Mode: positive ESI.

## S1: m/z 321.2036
'85.065','0.069' <C5H9O+>;'95.085','0.064' <C7H11+>;'107.085','0.068' <C8H11+>;'121.101','0.076' <C9H13+>;'171.137','0.099' <C10H19O2+>;'257.189','0.102' <C16H26NaO+ loss of CH2O2 + H2O>;'275.200','0.064' <C16H28NaO2+ loss of CH2O2>;'285.184','0.106';'303.194','0.164' <C17H28NaO3+ loss of H2O>;'321.203','1.000' <C17H30NaO4+ precursor>
Assignment: Tentative composition C17H30NaO4+. Another ion of the same compound would help confirm this. Estimated probability 0.59. It comes off at 260 s.

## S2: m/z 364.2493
'81.070','0.042' <C6H9+>;'83.049','0.037' <C5H7O+>;'96.044','0.896' <C5H6NO+>;'101.060','0.093' <C5H9O2+>;'109.101','0.038' <C8H13+>;'111.044','0.131' <C6H7O2+>;'121.101','0.057' <C9H13+>;'129.055','0.052' <C6H9O3+>;'227.164','0.037' <C13H23O3+>;'364.250','1.000' <C21H34NO4+ precursor>
Assignment: Tentative composition C21H34NO4+. Estimated probability 0.84. It comes off at 241 s.
Chance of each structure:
Clerodermic acid methyl ester, COC(=O)C1=CCCC2C1(C)CCC(C)C2(C)CCC1=CC(=O)OC1 as [M+NH4]+ (11%)
CC(=O)OC(CCCC(C)C1CCC2C(O)CCCC12C)c1cocn1 as [M+H]+ (4%)
other (85%)

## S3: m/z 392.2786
'96.044','0.752' <C5H6NO+>;'97.101','0.085' <C7H13+>;'109.101','0.149' <C8H13+>;'125.096','0.111' <C8H13O+>;'127.112','0.182' <C8H15O+>;'149.023','0.085' <C8H5O3+>;'151.112','0.067' <C10H15O+>;'209.154','0.252' <C13H21O2+>;'227.164','0.438' <C13H23O3+>;'392.280','1.000' <C23H38NO4+ precursor>
Assignment: Tentative composition C23H38NO4+. This scan alone may not settle the call. Estimated probability 0.67. It comes off at 257 s.

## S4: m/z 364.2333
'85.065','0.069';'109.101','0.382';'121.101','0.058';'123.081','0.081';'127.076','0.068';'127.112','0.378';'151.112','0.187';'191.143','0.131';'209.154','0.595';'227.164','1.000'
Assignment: By mass alone: 121.101 C9H13+, 109.101 C8H13+. Formula candidates: C17H34NO7+ 0.44. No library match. It comes off at 258 s.

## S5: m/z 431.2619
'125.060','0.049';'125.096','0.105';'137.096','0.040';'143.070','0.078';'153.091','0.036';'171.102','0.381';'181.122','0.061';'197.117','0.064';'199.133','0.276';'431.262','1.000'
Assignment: Formula candidates: C22H39O8+ 0.09. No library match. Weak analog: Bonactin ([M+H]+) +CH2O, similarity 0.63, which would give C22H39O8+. It comes off at 237 s.

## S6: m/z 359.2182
'85.101','0.039' <C6H13+>;'95.085','0.024' <C7H11+>;'143.070','0.023' <C7H11O3+>;'153.127','0.027' <C10H17O+>;'227.164','0.075' <C13H23O3+>;'279.231','0.030';'296.259','0.027';'323.198','0.226';'341.209','0.218' <C20H30NaO3+ loss of H2O>;'359.219','1.000' <C20H32NaO4+ precursor>
Assignment: Ion C20H32NaO4+, likely [M+Na]+ of C20H32O4; structure open. Estimated probability 0.74. It comes off at 265 s.
Chance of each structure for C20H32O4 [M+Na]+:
Prostaglandin A1, CCCCCC(O)C=CC1C=CC(=O)C1CCCCCCC(=O)O (7%)
PGB1, CCCCCC(O)C=CC1=C(CCCCCCC(=O)O)C(=O)CC1 (3%)
other (90%)

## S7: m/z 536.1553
'299.061','0.117';'394.092','0.293' <C21H16NO7+>;'442.129','0.088' <C26H20NO6+ loss of C2H6O4>;'460.139','0.337' <C26H22NO7+ loss of C2H4O3>;'470.123','0.315' <C27H20NO7+ loss of CH6O3>;'488.134','1.000' <C27H22NO8+ loss of CH4O2>;'490.150','0.432' <C27H24NO8+ loss of CH2O2>;'500.134','0.069' <C28H22NO8+ loss of 2 H2O>;'518.145','0.961' <C28H24NO9+ loss of H2O>;'536.155','0.586' <C28H26NO10+ precursor>
Assignment: Ion C28H26NO10+, likely [M+H]+ of C28H25NO10; structure open. Estimated probability 0.80. It comes off at 244 s.
Chance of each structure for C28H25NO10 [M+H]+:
Simaomicin, COc1c2c(c(O)c3c(=O)c4c(oc13)C(O)CCC4O)-c1c3c(c4cc(C)n(C)c(=O)c4c1O)OCOC3C2 (12%)
CCc1cc2c3c4c(c(O)c2c(=O)n1C)-c1c(c(O)c2oc5c(c(=O)c2c1O)C(O)CCC5O)CC4OCO3 (in silico) (4%)
other (84%)

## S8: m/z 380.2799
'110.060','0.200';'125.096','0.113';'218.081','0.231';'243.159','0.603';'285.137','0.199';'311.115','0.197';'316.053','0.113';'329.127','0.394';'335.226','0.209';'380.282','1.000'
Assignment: Tentative composition C22H38NO4+. It comes off at 251 s.

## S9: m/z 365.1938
'96.045','0.009';'235.167','0.009';'251.125','0.855' <C12H20NaO4+>;'365.193','1.000' <C18H30NaO6+ precursor>
Assignment: Tentative composition C18H30NaO6+. Estimated probability 0.62. It comes off at 252 s.

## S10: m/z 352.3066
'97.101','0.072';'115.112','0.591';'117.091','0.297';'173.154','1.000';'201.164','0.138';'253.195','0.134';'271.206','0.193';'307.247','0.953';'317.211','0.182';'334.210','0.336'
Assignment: Neutral losses: C2H7N to 307.247. By mass alone: 97.101 C7H13+. No formula scored well. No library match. It comes off at 267 s.

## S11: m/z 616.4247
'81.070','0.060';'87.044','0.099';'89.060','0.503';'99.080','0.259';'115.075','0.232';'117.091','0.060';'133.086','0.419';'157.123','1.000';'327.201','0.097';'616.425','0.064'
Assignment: By mass alone: 89.060 C4H9O2+, 87.044 C4H7O2+, 81.070 C6H9+. No formula scored well. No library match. It comes off at 241 s.

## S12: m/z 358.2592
'81.070','0.306' <C6H9+>;'95.086','0.611' <C7H11+>;'109.101','0.584' <C8H13+>;'123.080','0.163' <C8H11O+>;'137.096','0.348' <C9H13O+>;'151.111','0.162' <C10H15O+>;'155.107','0.940' <C9H15O2+>;'287.201','0.153' <C19H27O2+ loss of H9NO3>;'295.191','0.447' <C17H27O4+ loss of C2H9NO>;'305.211','1.000' <C19H29O3+ loss of 2 H2O + NH3>
Assignment: Tentative composition C19H36NO5+. Estimated probability 0.86. It comes off at 250 s.

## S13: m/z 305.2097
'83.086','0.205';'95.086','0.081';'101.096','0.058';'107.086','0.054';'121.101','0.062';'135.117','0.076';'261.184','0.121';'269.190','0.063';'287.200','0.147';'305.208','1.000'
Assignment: Neutral losses: H2O to 287.200, 2 H2O to 269.190. Formula candidates: C19H29O3+ 0.89; C17H30NaO3+ 0.08. Under C19H29O3+: fragment formulas: 287.200 C19H27O2+, 269.190 C19H25O+, 261.184 C17H25O2+, 135.117 C10H15+, 121.101 C9H13+, 107.086 C8H11+, 101.096 C6H13O+, 95.086 C7H11+, 83.086 C6H11+. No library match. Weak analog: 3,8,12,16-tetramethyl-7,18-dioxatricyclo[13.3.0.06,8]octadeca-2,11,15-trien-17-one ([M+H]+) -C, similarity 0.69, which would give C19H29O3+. It comes off at 259 s.

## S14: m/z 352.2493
'199.148','0.064';'201.164','0.955' <C15H21+>;'211.149','0.055';'229.159','1.000';'247.169','0.170' <C16H23O2+>;'271.205','0.265' <C19H27O+ loss of CH7NO3>;'299.200','0.612' <C20H27O2+ loss of 2 H2O + NH3>;'317.211','0.708' <C20H29O3+ loss of H2O + NH3>;'335.221','0.360' <C20H31O4+ loss of NH3>;'352.248','0.098' <C20H34NO4+ precursor>
Assignment: Ion C20H34NO4+, likely [M+NH4]+ of C20H30O4; structure open. Estimated probability 0.98. It comes off at 261 s.

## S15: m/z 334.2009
'161.096','0.041' <C11H13O+>;'163.112','0.035';'177.128','0.140' <C12H17O+>;'190.122','0.035';'203.106','0.077' <C13H15O2+>;'217.159','0.086' <C15H21O+>;'233.190','0.663' <C16H25O+>;'259.169','0.167' <C17H23O2+ loss of C2H5NO2>;'292.190','1.000' <C17H26NO3+ loss of C2H2O>;'334.201','0.199' <C19H28NO4+ precursor>
Assignment: Tentative composition C19H28NO4+. Estimated probability 0.61. It comes off at 244 s.

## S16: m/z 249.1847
'133.101','0.133' <C10H13+>;'147.116','0.126' <C11H15+>;'161.096','0.297' <C11H13O+ loss of C5H12O>;'175.058','0.561';'189.073','0.269';'189.164','0.224' <C14H21+ loss of C2H4O2>;'203.180','0.144' <C15H23+ loss of CH2O2>;'221.190','0.158' <C15H25O+ loss of CO>;'231.174','0.137' <C16H23O+ loss of H2O>;'249.184','1.000' <C16H25O2+ precursor>
Assignment: Ion formula C16H25O2+; adduct and structure open. Estimated probability 1.00. It comes off at 264 s.

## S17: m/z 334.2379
'81.070','0.053' <C6H9+>;'89.060','0.149';'95.085','0.039' <C7H11+>;'109.101','0.030' <C8H13+>;'112.076','0.437' <C6H10NO+>;'145.122','0.109' <C8H17O2+>;'155.071','0.026' <C8H11O3+>;'163.133','0.025' <C8H19O3+>;'289.104','0.223';'334.237','1.000' <C20H32NO3+ precursor>
Assignment: Ion C20H32NO3+, likely [M+H]+ of C20H31NO3; structure open. Estimated probability 0.78. It comes off at 272 s.

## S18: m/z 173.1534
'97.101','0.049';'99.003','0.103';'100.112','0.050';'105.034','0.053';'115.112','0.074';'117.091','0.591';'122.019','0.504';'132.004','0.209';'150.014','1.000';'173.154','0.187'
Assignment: Ion C10H21O2+, likely [M+H]+ of C10H20O2; structure open. Much of the strong signal is not assigned to this ion. It comes off at 239 s.

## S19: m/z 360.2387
'95.086','0.124' <C7H11+>;'97.065','0.055' <C6H9O+>;'109.101','0.084' <C8H13+>;'125.060','0.163' <C7H9O2+>;'143.070','0.343' <C7H11O3+>;'151.112','1.000' <C10H15O+>;'155.107','0.443' <C9H15O2+>;'193.122','0.307' <C12H17O2+>;'211.133','0.195' <C12H19O3+>;'229.143','0.284' <C12H21O4+>
Assignment: Tentative composition C18H34NO6+. This spectrum alone may not be enough to confirm it. Estimated probability 0.54. It comes off at 253 s.

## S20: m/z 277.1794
'171.138','0.013';'177.127','0.014';'179.107','0.108' <C11H15O2+ loss of C6H10O>;'219.138','0.019';'235.169','0.981' <C15H23O2+ loss of C2H2O>;'277.179','1.000' <C17H25O3+ precursor>
Assignment: Ion C17H25O3+, likely [M+H]+ of C17H24O3; structure open. Estimated probability 0.74. It comes off at 268 s.
Chance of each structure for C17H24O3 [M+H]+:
(3,6-ditert-butyl-2-formylphenyl) acetate, CC(=O)Oc1c(C(C)(C)C)ccc(C(C)(C)C)c1C=O (9%)
(2,6-ditert-butyl-4-formylphenyl) acetate, CC(=O)Oc1c(C(C)(C)C)cc(C=O)cc1C(C)(C)C (4%)
CC(=O)OC=C1C=C(C(C)(C)C)C(=O)C(C(C)(C)C)=C1 (3%)
other (84%)

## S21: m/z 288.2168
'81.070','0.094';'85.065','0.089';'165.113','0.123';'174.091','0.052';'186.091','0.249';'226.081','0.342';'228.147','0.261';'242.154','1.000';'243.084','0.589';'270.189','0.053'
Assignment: Ion formula C15H30NO4+; adduct and structure open. This scan alone may not settle the call. Much of the strong signal is not assigned to this ion. It comes off at 262 s.

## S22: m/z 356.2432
'89.060','0.032';'153.055','0.050' <C8H9O3+>;'161.096','0.026';'163.133','0.040' <C8H19O3+>;'181.050','0.030';'209.117','0.722' <C12H17O3+>;'237.112','1.000';'255.123','0.343' <C13H19O5+>;'293.174','0.169' <C17H25O4+ loss of C2H9NO>;'311.185','0.679' <C17H27O5+ loss of C2H7N>
Assignment: Ion C19H34NO5+, likely [M+NH4]+ of C19H30O5; structure open. Estimated probability 0.87. It comes off at 274 s.

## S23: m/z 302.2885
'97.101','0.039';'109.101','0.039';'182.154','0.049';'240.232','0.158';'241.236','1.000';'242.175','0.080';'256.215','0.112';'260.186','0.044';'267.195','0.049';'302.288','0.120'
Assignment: Ion formula C17H37N2O2+; adduct and structure open. The selected precursor is its M+1 isotope peak. It comes off at 267 s.

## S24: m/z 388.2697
'95.085','0.126' <C7H11+>;'125.060','0.115' <C7H9O2+>;'143.070','0.315' <C7H11O3+>;'151.112','1.000' <C10H15O+>;'155.107','0.333' <C9H15O2+>;'177.164','0.103' <C13H21+>;'193.123','0.306' <C12H17O2+>;'211.133','0.198' <C12H19O3+>;'229.144','0.556' <C12H21O4+>;'388.268','0.179' <C20H38NO6+ precursor>
Assignment: Tentative composition C20H38NO6+. Estimated probability 0.83. It comes off at 252 s.

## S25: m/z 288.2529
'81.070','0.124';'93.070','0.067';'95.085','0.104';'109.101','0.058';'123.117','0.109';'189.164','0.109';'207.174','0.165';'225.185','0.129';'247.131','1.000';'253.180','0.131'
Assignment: By mass alone: 81.070 C6H9+. No formula scored well. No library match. It comes off at 249 s.

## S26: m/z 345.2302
'99.081','0.136';'121.101','0.177' <C9H13+>;'125.060','0.280';'139.112','0.238';'143.070','0.614' <C8H10NNa+•>;'149.133','0.097' <C11H17+>;'177.127','0.076';'195.138','0.398';'213.149','1.000' <C13H20NNa+•>;'226.217','0.432'
Assignment: Ion C22H30N2Na+, likely [M+Na]+ of C22H30N2; structure open. Another ion of the same compound would help confirm this. Estimated probability 0.74. It comes off at 251 s.

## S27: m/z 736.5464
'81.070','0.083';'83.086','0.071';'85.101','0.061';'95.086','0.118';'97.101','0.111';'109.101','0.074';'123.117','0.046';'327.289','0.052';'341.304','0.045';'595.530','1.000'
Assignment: Neutral losses: C2H8NO4P to 595.530. By mass alone: 109.101 C8H13+, 97.101 C7H13+, 95.086 C7H11+, 85.101 C6H13+, 83.086 C6H11+, 81.070 C6H9+. Formula candidates: C39H79NO9P+ 0.49. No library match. It comes off at 272 s.

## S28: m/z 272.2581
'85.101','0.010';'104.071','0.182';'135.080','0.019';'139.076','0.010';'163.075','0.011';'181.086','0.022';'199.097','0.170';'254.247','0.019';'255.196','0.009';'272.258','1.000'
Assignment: Ion C16H34NO2+, likely [M+H]+ of C16H33NO2; structure open. It comes off at 271 s.

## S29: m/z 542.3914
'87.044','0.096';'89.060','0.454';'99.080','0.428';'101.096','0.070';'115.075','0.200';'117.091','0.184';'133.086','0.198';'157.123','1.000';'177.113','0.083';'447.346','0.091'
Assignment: By mass alone: 89.060 C4H9O2+, 87.044 C4H7O2+. Formula candidates: C26H56NO10+ 0.35. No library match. It comes off at 255 s.

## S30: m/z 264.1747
'118.065','0.491' <C8H8N+>;'130.065','0.022' <C9H8N+>;'131.073','0.022';'171.080','0.013';'219.174','0.185';'223.064','0.026';'225.043','0.060';'227.022','0.006';'229.122','0.011';'264.174','1.000' <C19H22N+ precursor>
Assignment: Tentative composition C19H22N+. Estimated probability 0.68. It comes off at 243 s.
Chance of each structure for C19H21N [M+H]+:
3-(5-phenylpentyl)-1H-indole, c1ccc(CCCCCc2c[nH]c3ccccc23)cc1 (35%)
other (65%)

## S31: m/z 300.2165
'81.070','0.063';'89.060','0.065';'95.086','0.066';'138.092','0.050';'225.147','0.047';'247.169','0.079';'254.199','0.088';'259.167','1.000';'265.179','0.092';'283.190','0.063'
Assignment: Tentative composition C16H30NO4+. This spectrum alone may not be enough to confirm it. Much of the strong signal is not assigned to this ion. It comes off at 253 s.

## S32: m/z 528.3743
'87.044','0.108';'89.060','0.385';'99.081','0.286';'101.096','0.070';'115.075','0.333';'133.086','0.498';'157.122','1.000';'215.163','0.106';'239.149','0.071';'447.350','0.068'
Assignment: By mass alone: 89.060 C4H9O2+, 87.044 C4H7O2+. Formula candidates: C25H54NO10+ 0.34. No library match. It comes off at 237 s.

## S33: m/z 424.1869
'81.034','0.022' <C5H5O+>;'262.133','0.012';'272.118','0.033' <C18H14N3+>;'274.133','0.073' <C18H16N3+>;'290.128','0.478' <C18H16N3O+>;'304.145','0.013';'332.139','0.029' <C20H18N3O2+ loss of C3H8O3>;'388.166','0.018';'406.176','0.106' <C23H24N3O4+ loss of H2O>;'424.187','1.000' <C23H26N3O5+ precursor>
Assignment: Tentative composition C23H26N3O5+. Estimated probability 0.66. It comes off at 250 s.

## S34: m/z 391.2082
'96.044','0.016';'149.023','0.522' <C8H5O3+>;'167.034','0.057' <C8H7O4+>;'172.076','0.015';'213.148','0.019';'214.152','0.030';'251.125','0.030';'305.135','0.030';'347.183','0.771' <C18H28NaO5+ loss of C2H4O>;'391.209','1.000' <C20H32NaO6+ precursor>
Assignment: Tentative composition C20H32NaO6+. Another ion of the same compound would help confirm this. Estimated probability 0.51. It comes off at 252 s.

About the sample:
Organism: Amycolatopsis
Acquired on: Q-Exactive
Preparation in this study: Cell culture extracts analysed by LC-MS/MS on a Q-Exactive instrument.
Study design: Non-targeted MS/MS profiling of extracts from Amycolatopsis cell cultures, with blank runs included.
Method: Q-Exactive LC-MS/MS
Material: cell culture extract
Data set: Amycolatopsis Extracts
